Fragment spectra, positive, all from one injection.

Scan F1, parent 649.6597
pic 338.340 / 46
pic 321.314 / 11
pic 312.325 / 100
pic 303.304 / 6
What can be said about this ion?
Best ion formula, uncertain: C42H85N2O2+. Estimated probability 0.62. Retention time: 587 s.
Peak assignments: 303.304 C22H39+; 312.325 C20H42NO+; 321.314 C22H41O+; 338.340 C22H44NO+

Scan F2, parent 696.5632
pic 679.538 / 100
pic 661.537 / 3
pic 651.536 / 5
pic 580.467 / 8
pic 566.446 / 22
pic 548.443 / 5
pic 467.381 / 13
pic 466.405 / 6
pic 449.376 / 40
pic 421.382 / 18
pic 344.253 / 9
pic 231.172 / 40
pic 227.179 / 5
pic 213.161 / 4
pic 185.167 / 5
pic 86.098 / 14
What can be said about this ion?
Ion C38H74N5O6+, likely [M+NH4]+ of C38H70N4O6; structure open. Estimated probability 0.88. Retention time: 585 s.
Peak assignments: 213.161 C11H21N2O2+; 227.179 C17H23+; 231.172 C11H23N2O3+; 344.253 C17H34N3O4+; 421.382 C26H49N2O2+; 449.376 C27H49N2O3+; 580.467 C33H62N3O5+ (loss of C5H12N2O); 679.538 C38H71N4O6+ (loss of NH3)

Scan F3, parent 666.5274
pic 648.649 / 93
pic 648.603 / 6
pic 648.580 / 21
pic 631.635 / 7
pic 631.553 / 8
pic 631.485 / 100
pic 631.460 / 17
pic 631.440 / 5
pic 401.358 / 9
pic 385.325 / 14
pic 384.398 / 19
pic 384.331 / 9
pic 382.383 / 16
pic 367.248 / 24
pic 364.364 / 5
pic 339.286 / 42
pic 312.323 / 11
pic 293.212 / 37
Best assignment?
Best ion formula, uncertain: C39H72NO7+. Retention time: 591 s.

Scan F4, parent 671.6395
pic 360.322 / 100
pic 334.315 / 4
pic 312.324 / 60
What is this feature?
Best ion formula, uncertain: C42H84N2NaO2+. Estimated probability 0.65. Retention time: 588 s.
Peak assignments: 312.324 C20H42NO+; 360.322 C22H43NNaO+
Ranked candidates for C42H84N2O2 [M+Na]+: N-[1-(icosanoylamino)ethyl]icosanamide, CCCCCCCCCCCCCCCCCCCC(=O)NC(C)NC(=O)CCCCCCCCCCCCCCCCCCC, p=46%; not listed, p=54%

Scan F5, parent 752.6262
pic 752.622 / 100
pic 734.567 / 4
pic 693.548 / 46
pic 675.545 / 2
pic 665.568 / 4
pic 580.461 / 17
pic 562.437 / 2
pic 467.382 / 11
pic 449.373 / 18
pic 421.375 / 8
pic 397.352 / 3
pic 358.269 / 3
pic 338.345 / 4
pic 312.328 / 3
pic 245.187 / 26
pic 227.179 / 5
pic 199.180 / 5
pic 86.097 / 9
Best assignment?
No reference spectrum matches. No formula scored well. Precursor loses C3H9N to 693.548. Low-mass fragments fit 86.097 C5H12N+. Commonly read as 86.097 (leucine or isoleucine immonium), though other structures fit. Retention time: 591 s.

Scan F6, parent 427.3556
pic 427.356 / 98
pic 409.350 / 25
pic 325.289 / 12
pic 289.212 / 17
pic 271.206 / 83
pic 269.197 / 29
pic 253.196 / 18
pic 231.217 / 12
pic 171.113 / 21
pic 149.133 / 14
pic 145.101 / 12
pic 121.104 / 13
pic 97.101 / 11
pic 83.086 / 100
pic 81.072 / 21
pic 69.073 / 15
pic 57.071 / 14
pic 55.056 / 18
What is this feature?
Best ion formula, uncertain: C29H47O2+. Estimated probability 0.79. Retention time: 596 s.
Peak assignments: 57.071 C4H9+; 83.086 C6H11+; 97.101 C7H13+; 145.101 C11H13+; 149.133 C11H17+; 253.196 C19H25+ (loss of C10H22O2); 271.206 C19H27O+ (loss of C10H20O); 325.289 C24H37+ (loss of C5H10O2); 409.350 C29H45O+ (loss of H2O); 427.356 precursor

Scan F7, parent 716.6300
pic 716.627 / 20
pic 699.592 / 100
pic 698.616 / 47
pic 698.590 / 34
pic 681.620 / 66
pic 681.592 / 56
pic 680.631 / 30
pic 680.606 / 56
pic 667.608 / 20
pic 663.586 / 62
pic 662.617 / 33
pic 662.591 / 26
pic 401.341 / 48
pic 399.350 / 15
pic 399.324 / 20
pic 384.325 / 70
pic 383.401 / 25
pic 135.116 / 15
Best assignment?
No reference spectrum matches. No formula scored well. Precursor loses H2O to 698.616, H2O + NH3 to 681.592, 2 H2O to 680.606. Retention time: 594 s.

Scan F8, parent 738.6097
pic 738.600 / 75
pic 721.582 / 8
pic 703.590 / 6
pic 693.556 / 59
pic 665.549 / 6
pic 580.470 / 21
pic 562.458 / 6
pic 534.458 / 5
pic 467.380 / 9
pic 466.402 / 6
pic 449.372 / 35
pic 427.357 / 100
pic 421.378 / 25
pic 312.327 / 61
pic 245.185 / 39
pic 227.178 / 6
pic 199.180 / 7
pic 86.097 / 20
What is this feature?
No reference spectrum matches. No formula scored well. Precursor loses C2H7N to 693.556. Low-mass fragments fit 86.097 C5H12N+. Commonly read as 86.097 (leucine or isoleucine immonium), though other structures fit. Retention time: 591 s.

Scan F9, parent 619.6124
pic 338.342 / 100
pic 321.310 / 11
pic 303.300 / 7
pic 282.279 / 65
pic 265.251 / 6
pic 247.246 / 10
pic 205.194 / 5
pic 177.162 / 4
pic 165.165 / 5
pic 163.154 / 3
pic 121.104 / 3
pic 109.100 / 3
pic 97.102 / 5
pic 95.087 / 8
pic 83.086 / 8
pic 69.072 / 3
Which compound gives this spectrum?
Ion C40H79N2O2+, likely [M+H]+ of C40H78N2O2; structure open. Estimated probability 0.74. Retention time: 586 s.
Peak assignments: 83.086 C6H11+; 97.102 C7H13+; 165.165 C12H21+; 205.194 C15H25+; 265.251 C18H33O+; 282.279 C18H36NO+; 303.300 C17H39N2O2+; 338.342 C22H44NO+

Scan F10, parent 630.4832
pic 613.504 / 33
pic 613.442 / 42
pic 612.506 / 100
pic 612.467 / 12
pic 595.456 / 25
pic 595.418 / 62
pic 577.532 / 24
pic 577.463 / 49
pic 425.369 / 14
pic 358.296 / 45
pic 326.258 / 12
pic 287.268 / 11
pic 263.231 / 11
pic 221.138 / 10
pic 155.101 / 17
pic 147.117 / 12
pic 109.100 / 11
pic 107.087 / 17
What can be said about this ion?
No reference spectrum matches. No formula scored well. Low-mass fragments fit 147.117 C11H15+. Retention time: 591 s.

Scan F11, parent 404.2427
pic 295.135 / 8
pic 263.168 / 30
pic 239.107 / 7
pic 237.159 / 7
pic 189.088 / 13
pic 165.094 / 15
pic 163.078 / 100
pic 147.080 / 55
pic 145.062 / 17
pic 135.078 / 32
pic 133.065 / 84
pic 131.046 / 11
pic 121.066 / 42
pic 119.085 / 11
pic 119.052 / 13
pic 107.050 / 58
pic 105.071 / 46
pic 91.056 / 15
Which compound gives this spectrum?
Composition C23H34NO5+; not identified further. This scan alone may not settle the call. Estimated probability 0.95. Retention time: 596 s.
Peak assignments: 105.071 C8H9+; 107.050 C7H7O+; 119.085 C9H11+; 121.066 C8H9O+; 133.065 C9H9O+; 147.080 C10H11O+
Ranked candidates for C23H30O5 [M+NH4]+: CCCCOCC(O)COc1ccc(Cc2ccc(OCC3CO3)cc2)cc1 (in silico), p=10%; not listed, p=90%

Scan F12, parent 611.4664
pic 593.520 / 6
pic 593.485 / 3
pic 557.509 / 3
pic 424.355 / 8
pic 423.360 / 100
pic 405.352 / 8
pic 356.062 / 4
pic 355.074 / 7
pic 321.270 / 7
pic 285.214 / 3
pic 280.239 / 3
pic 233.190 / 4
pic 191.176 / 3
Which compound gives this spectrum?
Best ion formula, uncertain: C39H63O5+. Estimated probability 0.62. Retention time: 584 s.
Peak assignments: 405.352 C30H45+; 423.360 C30H47O+ (loss of C9H16O4)

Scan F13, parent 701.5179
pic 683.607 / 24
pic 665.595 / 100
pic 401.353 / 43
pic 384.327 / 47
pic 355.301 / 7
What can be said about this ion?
Composition C38H70N4NaO6+; not identified further. This ion alone may not settle the call. Retention time: 585 s.

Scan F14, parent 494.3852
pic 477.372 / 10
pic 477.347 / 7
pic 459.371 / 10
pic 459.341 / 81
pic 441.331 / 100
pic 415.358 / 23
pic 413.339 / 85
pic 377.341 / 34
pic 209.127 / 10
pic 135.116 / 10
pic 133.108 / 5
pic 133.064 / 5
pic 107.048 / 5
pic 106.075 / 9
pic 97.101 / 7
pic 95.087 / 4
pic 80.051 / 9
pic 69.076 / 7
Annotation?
Best ion formula, uncertain: C29H52NO5+. Retention time: 594 s.

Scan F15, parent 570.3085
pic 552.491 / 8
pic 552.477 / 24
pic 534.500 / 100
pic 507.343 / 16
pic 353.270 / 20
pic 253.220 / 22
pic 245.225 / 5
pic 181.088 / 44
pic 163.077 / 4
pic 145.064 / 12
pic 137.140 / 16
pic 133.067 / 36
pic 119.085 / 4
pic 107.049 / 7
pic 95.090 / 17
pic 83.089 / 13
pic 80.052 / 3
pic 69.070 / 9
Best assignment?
Best ion formula, uncertain: C32H44NO8+. This ion alone may not settle the call. Some main peaks are unassigned, so the spectrum may be mixed. Retention time: 597 s.

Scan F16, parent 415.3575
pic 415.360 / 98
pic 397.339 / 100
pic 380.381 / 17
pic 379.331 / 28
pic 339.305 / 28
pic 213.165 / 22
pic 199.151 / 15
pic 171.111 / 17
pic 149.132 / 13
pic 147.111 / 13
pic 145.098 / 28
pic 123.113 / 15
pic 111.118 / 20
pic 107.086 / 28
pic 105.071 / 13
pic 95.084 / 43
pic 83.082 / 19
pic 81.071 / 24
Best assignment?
Ion C28H47O2+, likely [M+H]+ of C28H46O2; structure open. Retention time: 594 s.

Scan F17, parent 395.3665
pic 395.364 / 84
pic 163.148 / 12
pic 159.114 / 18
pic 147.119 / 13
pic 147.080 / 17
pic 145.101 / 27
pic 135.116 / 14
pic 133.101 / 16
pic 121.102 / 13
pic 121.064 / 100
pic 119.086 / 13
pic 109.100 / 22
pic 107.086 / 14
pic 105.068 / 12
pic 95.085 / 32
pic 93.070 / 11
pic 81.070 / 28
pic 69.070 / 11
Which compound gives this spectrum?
Ion C29H47+, likely [M+H-2H2O]+ of C29H50O2; structure open. This scan alone may not settle the call. Estimated probability 0.80. Retention time: 586 s.
Peak assignments: 69.070 C5H9+; 81.070 C6H9+; 93.070 C7H9+; 95.085 C7H11+; 105.068 C8H9+; 107.086 C8H11+; 109.100 C8H13+; 119.086 C9H11+; 121.102 C9H13+; 133.101 C10H13+; 135.116 C10H15+; 145.101 C11H13+; 163.148 C12H19+; 395.364 precursor

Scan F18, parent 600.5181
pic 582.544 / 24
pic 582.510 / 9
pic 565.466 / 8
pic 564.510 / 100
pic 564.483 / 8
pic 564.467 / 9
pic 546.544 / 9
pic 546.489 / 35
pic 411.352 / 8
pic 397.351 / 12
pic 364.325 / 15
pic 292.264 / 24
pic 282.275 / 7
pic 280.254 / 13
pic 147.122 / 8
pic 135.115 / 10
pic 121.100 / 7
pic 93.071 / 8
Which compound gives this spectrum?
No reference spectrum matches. No formula scored well. Precursor loses 3 H2O to 546.489. Low-mass fragments fit 93.071 C7H9+. Retention time: 584 s.

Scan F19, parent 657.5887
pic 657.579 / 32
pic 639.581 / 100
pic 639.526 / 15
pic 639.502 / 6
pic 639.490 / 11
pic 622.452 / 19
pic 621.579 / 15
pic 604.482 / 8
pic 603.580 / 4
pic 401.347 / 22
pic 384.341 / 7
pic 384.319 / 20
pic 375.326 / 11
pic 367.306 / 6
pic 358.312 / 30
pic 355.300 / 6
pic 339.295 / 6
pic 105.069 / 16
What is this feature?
Ion C42H77N2O3+, likely [M+H]+ of C42H76N2O3; structure open. This scan alone may not settle the call. Estimated probability 0.74. Retention time: 583 s.
Peak assignments: 105.069 C8H9+; 355.300 C25H39O+; 358.312 C24H40NO+; 375.326 C25H43O2+; 603.580 C39H75N2O2+ (loss of C3H2O); 639.581 C42H75N2O2+ (loss of H2O)

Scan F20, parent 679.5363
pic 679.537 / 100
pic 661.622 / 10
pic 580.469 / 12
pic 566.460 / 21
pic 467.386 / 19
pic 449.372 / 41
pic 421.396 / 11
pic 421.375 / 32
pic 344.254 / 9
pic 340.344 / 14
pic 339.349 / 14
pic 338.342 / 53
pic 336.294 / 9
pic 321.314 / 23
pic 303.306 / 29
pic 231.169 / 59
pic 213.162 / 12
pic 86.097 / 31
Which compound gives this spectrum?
Ion C38H71N4O6+, likely [M+H]+ of C38H70N4O6; structure open. This scan alone may not settle the call. Estimated probability 0.73. Retention time: 586 s.
Peak assignments: 86.097 C5H12N+; 213.162 C16H21+; 231.169 C11H23N2O3+; 303.306 C22H39+; 321.314 C22H41O+; 338.342 C22H44NO+; 339.349 C20H43N4+; 344.254 C17H34N3O4+; 421.375 C21H49N4O4+; 467.386 C27H51N2O4+; 566.460 C37H60NO3+ (loss of CH11N3O3); 580.469 C33H62N3O5+ (loss of C5H9NO); 679.537 precursor

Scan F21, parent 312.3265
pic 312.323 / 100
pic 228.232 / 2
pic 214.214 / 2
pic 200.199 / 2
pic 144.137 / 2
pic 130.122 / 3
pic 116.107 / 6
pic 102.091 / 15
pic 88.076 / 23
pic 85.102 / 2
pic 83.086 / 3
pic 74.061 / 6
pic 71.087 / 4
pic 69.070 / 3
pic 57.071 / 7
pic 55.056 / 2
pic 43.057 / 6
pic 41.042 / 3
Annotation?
[M+H]+ of C20H41NO; a weak lead is Icosanamide, CCCCCCCCCCCCCCCCCCCC(N)=O or something close to it. Estimated probability 0.52. Retention time: 589 s.
Peak assignments: 57.071 C4H9+; 69.070 C5H9+; 71.087 C5H11+; 74.061 C3H8NO+; 83.086 C6H11+; 85.102 C6H13+; 88.076 C4H10NO+; 102.091 C5H12NO+; 116.107 C6H14NO+ (loss of C14H28); 130.122 C7H16NO+ (loss of C13H26); 144.137 C8H18NO+ (loss of C12H24); 228.232 C14H30NO+ (loss of C6H12); 312.323 precursor
Ranked candidates for C20H41NO [M+H]+: Icosanamide, CCCCCCCCCCCCCCCCCCCC(N)=O, p=35%; not listed, p=65%

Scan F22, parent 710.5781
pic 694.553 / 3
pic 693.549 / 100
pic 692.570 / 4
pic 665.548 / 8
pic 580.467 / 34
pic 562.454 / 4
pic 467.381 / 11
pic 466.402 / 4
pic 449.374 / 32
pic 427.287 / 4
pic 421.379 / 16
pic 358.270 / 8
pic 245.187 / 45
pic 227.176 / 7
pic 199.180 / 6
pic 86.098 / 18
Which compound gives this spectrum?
Best ion formula, uncertain: C39H76N5O6+. Estimated probability 0.65. Retention time: 591 s.
Peak assignments: 86.098 C5H12N+; 199.180 C11H23N2O+; 227.176 C12H23N2O2+; 245.187 C12H25N2O3+; 358.270 C18H36N3O4+; 421.379 C26H49N2O2+; 693.549 C39H73N4O6+ (loss of NH3)

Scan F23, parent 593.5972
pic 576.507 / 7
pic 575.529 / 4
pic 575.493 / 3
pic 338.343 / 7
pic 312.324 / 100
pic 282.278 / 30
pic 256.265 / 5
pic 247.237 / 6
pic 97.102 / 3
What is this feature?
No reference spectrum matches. Formula candidates: C38H77N2O2+ 0.81. The first would be C38H76N2O2 as [M+H]+. If C38H77N2O2+: fragments: 338.343 C22H44NO+, 312.324 C20H42NO+, 282.278 C18H36NO+, 256.265 C16H34NO+, 247.237 C13H31N2O2+. Retention time: 591 s.

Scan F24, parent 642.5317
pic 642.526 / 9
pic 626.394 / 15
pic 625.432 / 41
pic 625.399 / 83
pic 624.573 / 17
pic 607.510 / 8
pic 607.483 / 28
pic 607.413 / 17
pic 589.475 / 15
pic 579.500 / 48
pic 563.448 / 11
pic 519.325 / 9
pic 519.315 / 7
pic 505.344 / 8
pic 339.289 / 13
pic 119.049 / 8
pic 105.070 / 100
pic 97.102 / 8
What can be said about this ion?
Best ion formula, uncertain: C37H72NO7+. Retention time: 583 s.

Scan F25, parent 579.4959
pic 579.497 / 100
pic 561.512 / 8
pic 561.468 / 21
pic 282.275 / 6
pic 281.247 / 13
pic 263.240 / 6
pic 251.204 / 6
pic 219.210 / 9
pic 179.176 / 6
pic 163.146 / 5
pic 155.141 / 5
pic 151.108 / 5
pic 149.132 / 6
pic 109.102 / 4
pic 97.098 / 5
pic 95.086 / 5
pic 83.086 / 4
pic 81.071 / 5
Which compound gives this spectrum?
Best ion formula, uncertain: C36H67O5+. This scan alone may not settle the call. Retention time: 583 s.

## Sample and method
Source given for the study: unidentified soil organisms
Acquired on: TripleTOF 5600
Sample: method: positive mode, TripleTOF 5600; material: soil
Study: Nitrogen deposition soil samples
